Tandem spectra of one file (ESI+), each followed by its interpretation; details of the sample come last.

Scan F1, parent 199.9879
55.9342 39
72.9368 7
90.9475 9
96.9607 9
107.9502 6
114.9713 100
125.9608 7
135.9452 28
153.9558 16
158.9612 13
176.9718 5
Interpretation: Reads as inorganic or metal-containing ion. Confidence 0.80. Retention 219 s.

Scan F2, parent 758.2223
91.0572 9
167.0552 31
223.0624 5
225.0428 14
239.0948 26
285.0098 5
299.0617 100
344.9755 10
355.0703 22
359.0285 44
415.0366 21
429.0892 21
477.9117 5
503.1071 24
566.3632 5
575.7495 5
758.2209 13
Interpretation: Reads as siloxane background ion. Confidence 0.95. Retention 219 s.

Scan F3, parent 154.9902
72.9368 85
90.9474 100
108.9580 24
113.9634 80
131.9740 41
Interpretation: Reads as inorganic or metal-containing ion. Confidence 0.80. Retention 219 s.

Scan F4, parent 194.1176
58.0650 23 C3H8N+
67.9459 6
107.0489 15 C7H7O+
135.0439 100 C8H7O2+
142.9780 22
147.9570 7
170.9729 13
194.1174 78 C11H16NO2+ precursor
Interpretation: Likely formula C11H16NO2 ([M]+, ion C11H16NO2+). Confidence 0.84. Retention 222 s.
Chance of each structure for C11H16NO2 [M]+: (4-carboxyphenyl)methyl-trimethylazanium, C[N+](C)(C)Cc1ccc(C(=O)O)cc1, p=55% | (3-carboxyphenyl)methyl-trimethylazanium, C[N+](C)(C)Cc1cccc(C(=O)O)c1, p=6% | other, p=39%

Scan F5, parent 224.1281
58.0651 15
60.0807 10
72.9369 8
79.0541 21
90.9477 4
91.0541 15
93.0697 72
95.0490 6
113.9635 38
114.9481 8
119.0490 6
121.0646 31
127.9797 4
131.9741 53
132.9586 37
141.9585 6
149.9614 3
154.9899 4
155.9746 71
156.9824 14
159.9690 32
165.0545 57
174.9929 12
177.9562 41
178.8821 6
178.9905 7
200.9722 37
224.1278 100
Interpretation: Ion formula C12H18NO3+; adduct and structure open. Some main peaks are unassigned, so the spectrum may be mixed. Retention 222 s.

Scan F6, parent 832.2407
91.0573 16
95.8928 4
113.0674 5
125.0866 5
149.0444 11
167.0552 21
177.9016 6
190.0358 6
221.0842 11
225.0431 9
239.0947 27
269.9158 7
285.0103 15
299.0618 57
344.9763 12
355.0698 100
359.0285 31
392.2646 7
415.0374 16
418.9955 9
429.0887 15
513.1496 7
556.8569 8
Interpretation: Reads as siloxane background ion. Confidence 0.95. Retention 219 s.

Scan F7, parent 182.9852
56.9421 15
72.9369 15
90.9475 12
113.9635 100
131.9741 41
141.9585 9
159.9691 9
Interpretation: Reads as inorganic or metal-containing ion. Confidence 0.80. Retention 221 s.

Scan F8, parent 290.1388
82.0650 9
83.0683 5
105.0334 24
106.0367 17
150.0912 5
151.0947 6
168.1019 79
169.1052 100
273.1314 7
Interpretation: Ion formula C16H20NO4+; adduct and structure open. Some main peaks are unassigned, so the spectrum may be mixed. Retention 220 s.

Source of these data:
MS platform: Orbitrap Fusion Lumos
Run details: run type: blank; method: positive mode, MS2, Orbitrap Fusion Lumos
Title: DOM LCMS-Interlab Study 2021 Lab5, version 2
